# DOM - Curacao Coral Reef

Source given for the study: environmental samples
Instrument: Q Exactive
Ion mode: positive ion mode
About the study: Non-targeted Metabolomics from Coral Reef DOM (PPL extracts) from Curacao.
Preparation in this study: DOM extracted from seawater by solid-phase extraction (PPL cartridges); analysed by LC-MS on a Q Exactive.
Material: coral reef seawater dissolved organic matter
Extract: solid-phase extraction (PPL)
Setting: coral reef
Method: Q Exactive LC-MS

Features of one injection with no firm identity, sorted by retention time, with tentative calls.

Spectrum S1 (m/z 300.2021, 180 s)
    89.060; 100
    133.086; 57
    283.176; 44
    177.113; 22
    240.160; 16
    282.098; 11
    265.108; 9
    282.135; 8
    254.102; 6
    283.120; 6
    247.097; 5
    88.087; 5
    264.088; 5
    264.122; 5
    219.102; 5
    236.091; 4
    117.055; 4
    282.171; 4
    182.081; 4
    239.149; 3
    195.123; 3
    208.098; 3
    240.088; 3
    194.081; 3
Best ion formula, uncertain: C12H30NO7+. Another ion of the same compound would help confirm this.
Peak formulas, by exact mass: 89.060 C4H9O2+; 133.086 C6H13O3+; 283.176 C12H27O7+ loss of NH3

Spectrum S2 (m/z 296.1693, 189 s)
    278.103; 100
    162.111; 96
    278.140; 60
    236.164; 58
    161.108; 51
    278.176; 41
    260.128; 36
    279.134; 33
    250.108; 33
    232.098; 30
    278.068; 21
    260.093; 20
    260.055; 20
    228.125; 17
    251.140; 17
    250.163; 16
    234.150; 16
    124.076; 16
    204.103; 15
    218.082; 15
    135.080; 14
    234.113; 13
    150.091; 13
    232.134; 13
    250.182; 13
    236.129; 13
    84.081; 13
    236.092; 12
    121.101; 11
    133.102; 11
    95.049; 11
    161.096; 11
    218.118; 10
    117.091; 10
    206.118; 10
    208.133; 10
Neutral losses: CH2O2 to 250.163. Low-mass fragments fit 150.091 C9H12NO+, 135.080 C9H11O+, 133.102 C10H13+, 124.076 C7H10NO+, 121.101 C9H13+, 117.091 C6H13O2+, 95.049 C6H7O+, 84.081 C5H10N+. Formula: undetermined. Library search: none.

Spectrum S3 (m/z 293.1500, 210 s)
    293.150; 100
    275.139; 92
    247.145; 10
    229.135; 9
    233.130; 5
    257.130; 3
Tentatively Epiderstatin, CC1CC(C)C(O)=NC1=CC(=O)CC1CC(=O)N=C(O)C1 (C15H20N2O4, [M+H]+).
Ranked candidates for C15H20N2O4 [M+H]+: Epiderstatin, CC1CC(C)C(O)=NC1=CC(=O)CC1CC(=O)N=C(O)C1 53%; CC1(C)CC(=N)C(=C(O)CC2CC(=O)NC(=O)C2)C(=O)C1 3%; none of these 44%
Peak formulas, by exact mass: 229.135 C14H17N2O+ loss of CH2O2 + H2O; 247.145 C14H19N2O2+ loss of CH2O2; 275.139 C15H19N2O3+ loss of H2O; 293.150 precursor

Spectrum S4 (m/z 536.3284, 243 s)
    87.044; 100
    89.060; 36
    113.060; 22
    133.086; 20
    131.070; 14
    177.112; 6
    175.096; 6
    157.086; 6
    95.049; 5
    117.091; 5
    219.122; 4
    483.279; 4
Ion C22H50NO13+, likely [M+NH4]+ of C22H46O13; structure open. Likely class: Organooxygen compounds.
Peak formulas, by exact mass: 87.044 C4H7O2+; 89.060 C4H9O2+; 95.049 C6H7O+; 113.060 C6H9O2+; 117.091 C6H13O2+; 131.070 C6H11O3+; 133.086 C6H13O3+; 157.086 C8H13O3+; 175.096 C8H15O4+; 177.112 C8H17O4+

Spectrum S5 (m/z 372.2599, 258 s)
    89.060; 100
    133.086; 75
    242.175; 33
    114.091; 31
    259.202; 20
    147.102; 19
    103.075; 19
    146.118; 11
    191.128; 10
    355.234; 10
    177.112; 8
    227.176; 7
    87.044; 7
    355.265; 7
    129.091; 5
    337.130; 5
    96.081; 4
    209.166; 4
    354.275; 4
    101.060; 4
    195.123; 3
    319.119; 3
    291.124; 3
Best ion formula, uncertain: C16H38NO8+.
Peak formulas, by exact mass: 87.044 C4H7O2+; 89.060 C4H9O2+; 103.075 C5H11O2+; 129.091 C7H13O2+; 133.086 C6H13O3+; 147.102 C7H15O3+; 177.112 C8H17O4+; 191.128 C9H19O4+; 242.175 C13H24NO3+; 355.234 C16H35O8+ loss of NH3

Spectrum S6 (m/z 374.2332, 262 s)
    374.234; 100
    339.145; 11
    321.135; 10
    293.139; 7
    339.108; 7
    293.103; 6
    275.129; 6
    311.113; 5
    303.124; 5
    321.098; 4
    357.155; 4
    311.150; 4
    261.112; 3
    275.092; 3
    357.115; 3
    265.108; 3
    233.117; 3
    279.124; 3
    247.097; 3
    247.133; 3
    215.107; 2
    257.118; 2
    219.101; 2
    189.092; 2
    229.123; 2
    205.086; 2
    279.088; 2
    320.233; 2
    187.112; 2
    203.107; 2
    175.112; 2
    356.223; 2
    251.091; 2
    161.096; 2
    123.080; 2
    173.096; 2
Best ion formula, uncertain: C22H32NO4+.

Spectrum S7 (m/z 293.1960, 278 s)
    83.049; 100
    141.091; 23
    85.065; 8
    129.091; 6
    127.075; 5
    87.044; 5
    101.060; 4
Ion C14H29O6+, likely [M+H]+ of C14H28O6; structure open.
Peak formulas, by exact mass: 83.049 C5H7O+; 85.065 C5H9O+; 87.044 C4H7O2+; 101.060 C5H9O2+; 127.075 C7H11O2+; 129.091 C7H13O2+; 141.091 C8H13O2+

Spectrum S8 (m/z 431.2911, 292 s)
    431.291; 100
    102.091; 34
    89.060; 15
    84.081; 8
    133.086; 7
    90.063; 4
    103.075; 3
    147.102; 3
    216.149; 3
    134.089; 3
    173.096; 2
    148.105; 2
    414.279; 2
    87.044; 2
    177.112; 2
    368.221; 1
Low-mass fragments fit 147.102 C7H15O3+, 133.086 C6H13O3+, 103.075 C5H11O2+, 102.091 C5H12NO+, 89.060 C4H9O2+, 84.081 C5H10N+. Formula: undetermined. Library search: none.

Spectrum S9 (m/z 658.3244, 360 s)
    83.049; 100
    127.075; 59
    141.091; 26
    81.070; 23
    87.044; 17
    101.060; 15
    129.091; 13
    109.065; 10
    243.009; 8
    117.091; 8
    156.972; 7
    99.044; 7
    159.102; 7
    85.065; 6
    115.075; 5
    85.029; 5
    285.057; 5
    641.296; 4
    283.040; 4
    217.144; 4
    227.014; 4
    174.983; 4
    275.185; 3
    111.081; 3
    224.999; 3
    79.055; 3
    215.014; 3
Low-mass fragments fit 159.102 C8H15O3+, 141.091 C8H13O2+, 129.091 C7H13O2+, 127.075 C7H11O2+, 117.091 C6H13O2+, 115.075 C6H11O2+, 109.065 C7H9O+, 101.060 C5H9O2+, 99.044 C5H7O2+, 87.044 C4H7O2+, 85.065 C5H9O+, 85.029 C4H5O2+, 83.049 C5H7O+, 81.070 C6H9+. Formula: undetermined. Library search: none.

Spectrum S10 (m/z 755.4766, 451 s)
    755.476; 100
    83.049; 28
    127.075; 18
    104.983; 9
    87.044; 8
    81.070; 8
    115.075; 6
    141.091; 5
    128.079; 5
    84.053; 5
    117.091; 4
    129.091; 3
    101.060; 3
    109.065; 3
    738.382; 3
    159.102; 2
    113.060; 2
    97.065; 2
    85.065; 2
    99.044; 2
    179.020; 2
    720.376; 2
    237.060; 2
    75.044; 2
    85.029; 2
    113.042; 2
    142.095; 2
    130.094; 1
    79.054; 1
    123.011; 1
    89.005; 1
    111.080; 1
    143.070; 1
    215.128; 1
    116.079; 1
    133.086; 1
Low-mass fragments fit 141.091 C8H13O2+, 129.091 C7H13O2+, 127.075 C7H11O2+, 117.091 C6H13O2+, 115.075 C6H11O2+, 113.060 C6H9O2+, 109.065 C7H9O+, 101.060 C5H9O2+, 99.044 C5H7O2+, 97.065 C6H9O+, 87.044 C4H7O2+, 85.065 C5H9O+, 85.029 C4H5O2+, 83.049 C5H7O+, 81.070 C6H9+, 79.054 C6H7+, 75.044 C3H7O2+. Formula: undetermined. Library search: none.

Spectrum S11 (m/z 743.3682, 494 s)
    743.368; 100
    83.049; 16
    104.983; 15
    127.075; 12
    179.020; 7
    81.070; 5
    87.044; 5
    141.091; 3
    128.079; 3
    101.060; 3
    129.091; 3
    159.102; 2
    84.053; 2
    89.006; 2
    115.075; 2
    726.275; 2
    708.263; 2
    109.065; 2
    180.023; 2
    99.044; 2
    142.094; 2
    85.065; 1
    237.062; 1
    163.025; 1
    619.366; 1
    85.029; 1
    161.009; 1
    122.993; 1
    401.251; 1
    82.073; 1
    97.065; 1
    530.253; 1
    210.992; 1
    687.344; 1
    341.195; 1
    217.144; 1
Low-mass fragments fit 159.102 C8H15O3+, 141.091 C8H13O2+, 129.091 C7H13O2+, 127.075 C7H11O2+, 115.075 C6H11O2+, 109.065 C7H9O+, 101.060 C5H9O2+, 99.044 C5H7O2+, 97.065 C6H9O+, 87.044 C4H7O2+, 85.065 C5H9O+, 85.029 C4H5O2+, 83.049 C5H7O+, 81.070 C6H9+. Formula: undetermined. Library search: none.

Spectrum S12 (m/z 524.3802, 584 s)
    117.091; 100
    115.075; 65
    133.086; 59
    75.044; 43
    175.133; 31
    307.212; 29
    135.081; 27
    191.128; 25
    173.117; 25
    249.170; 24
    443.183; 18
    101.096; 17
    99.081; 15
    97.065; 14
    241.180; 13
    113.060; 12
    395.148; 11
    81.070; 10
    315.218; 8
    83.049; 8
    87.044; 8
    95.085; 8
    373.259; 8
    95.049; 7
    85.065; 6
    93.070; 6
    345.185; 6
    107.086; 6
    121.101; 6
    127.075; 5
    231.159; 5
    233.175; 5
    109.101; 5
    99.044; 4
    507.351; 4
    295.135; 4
Ion C26H54NO9+, likely [M+NH4]+ of C26H50O9; structure open.
Peak formulas, by exact mass: 75.044 C3H7O2+; 81.070 C6H9+; 83.049 C5H7O+; 85.065 C5H9O+; 87.044 C4H7O2+; 93.070 C7H9+; 95.049 C6H7O+; 95.085 C7H11+; 97.065 C6H9O+; 99.044 C5H7O2+; 99.081 C6H11O+; 101.096 C6H13O+; 107.086 C8H11+; 109.101 C8H13+; 113.060 C6H9O2+; 115.075 C6H11O2+; 117.091 C6H13O2+; 121.101 C9H13+; 127.075 C7H11O2+; 133.086 C6H13O3+; 135.081 C9H11O+; 173.117 C9H17O3+; 175.133 C9H19O3+; 191.128 C9H19O4+; 231.159 C12H23O4+; 233.175 C12H25O4+; 241.180 C14H25O3+; 249.170 C12H25O5+; 307.212 C15H31O6+

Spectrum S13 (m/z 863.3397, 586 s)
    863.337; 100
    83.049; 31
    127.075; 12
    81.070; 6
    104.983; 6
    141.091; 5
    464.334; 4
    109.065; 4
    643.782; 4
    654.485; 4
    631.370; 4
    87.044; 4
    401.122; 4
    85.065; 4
Low-mass fragments fit 141.091 C8H13O2+, 127.075 C7H11O2+, 109.065 C7H9O+, 87.044 C4H7O2+, 85.065 C5H9O+, 83.049 C5H7O+, 81.070 C6H9+. Formula: undetermined. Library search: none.

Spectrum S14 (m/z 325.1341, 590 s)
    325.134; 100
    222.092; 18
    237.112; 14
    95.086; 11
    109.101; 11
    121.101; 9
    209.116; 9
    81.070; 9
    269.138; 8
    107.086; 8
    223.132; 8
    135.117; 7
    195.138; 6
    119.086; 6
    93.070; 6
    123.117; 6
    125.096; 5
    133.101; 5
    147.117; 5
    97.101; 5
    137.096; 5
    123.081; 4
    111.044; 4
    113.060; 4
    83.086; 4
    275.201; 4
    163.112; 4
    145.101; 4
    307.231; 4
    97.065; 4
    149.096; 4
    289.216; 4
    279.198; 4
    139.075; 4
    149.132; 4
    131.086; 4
Low-mass fragments fit 147.117 C11H15+, 145.101 C11H13+, 135.117 C10H15+, 133.101 C10H13+, 131.086 C10H11+, 125.096 C8H13O+, 123.117 C9H15+, 123.081 C8H11O+, 121.101 C9H13+, 119.086 C9H11+, 113.060 C6H9O2+, 111.044 C6H7O2+, 109.101 C8H13+, 107.086 C8H11+, 97.101 C7H13+, 97.065 C6H9O+, 95.086 C7H11+, 93.070 C7H9+, 83.086 C6H11+, 81.070 C6H9+. Formula: undetermined. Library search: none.

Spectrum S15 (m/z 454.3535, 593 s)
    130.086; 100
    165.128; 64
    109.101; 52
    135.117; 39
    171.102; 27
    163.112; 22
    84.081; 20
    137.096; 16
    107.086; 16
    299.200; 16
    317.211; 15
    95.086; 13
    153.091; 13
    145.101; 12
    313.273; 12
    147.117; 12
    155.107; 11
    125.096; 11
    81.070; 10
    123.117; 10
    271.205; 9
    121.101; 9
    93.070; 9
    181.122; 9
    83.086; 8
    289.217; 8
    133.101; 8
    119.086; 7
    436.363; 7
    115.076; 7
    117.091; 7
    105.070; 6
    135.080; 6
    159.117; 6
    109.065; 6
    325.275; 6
Best ion formula, uncertain: C26H48NO5+.
Peak formulas, by exact mass: 81.070 C6H9+; 83.086 C6H11+; 84.081 C5H10N+; 93.070 C7H9+; 95.086 C7H11+; 105.070 C8H9+; 107.086 C8H11+; 109.065 C7H9O+; 109.101 C8H13+; 115.076 C6H11O2+; 117.091 C6H13O2+; 119.086 C9H11+; 121.101 C9H13+; 123.117 C9H15+; 125.096 C8H13O+; 130.086 C6H12NO2+; 133.101 C10H13+; 135.080 C9H11O+; 135.117 C10H15+; 137.096 C9H13O+; 145.101 C11H13+; 147.117 C11H15+; 153.091 C9H13O2+; 155.107 C9H15O2+; 159.117 C12H15+; 163.112 C11H15O+; 165.128 C11H17O+; 171.102 C9H15O3+; 181.122 C11H17O2+

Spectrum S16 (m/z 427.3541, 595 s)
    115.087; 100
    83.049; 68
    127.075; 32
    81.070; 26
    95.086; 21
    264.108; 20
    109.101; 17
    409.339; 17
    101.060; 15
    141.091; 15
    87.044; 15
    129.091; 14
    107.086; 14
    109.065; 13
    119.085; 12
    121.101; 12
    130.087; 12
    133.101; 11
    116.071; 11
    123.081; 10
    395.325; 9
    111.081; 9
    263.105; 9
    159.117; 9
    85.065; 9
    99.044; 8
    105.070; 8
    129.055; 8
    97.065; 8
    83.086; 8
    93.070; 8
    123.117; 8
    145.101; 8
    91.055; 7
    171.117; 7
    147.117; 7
Best ion formula, uncertain: C24H47N2O4+. Another ion of the same compound would help confirm this.
Peak formulas, by exact mass: 81.070 C6H9+; 83.049 C5H7O+; 83.086 C6H11+; 85.065 C5H9O+; 87.044 C4H7O2+; 91.055 C7H7+; 93.070 C7H9+; 95.086 C7H11+; 97.065 C6H9O+; 99.044 C5H7O2+; 101.060 C5H9O2+; 105.070 C8H9+; 107.086 C8H11+; 109.065 C7H9O+; 109.101 C8H13+; 111.081 C7H11O+; 115.087 C5H11N2O+; 116.071 C5H10NO2+; 119.085 C9H11+; 121.101 C9H13+; 123.081 C8H11O+; 123.117 C9H15+; 127.075 C7H11O2+; 129.055 C6H9O3+; 129.091 C7H13O2+; 130.087 C6H12NO2+; 133.101 C10H13+; 141.091 C8H13O2+; 145.101 C11H13+; 147.117 C11H15+; 159.117 C12H15+; 171.117 C13H15+
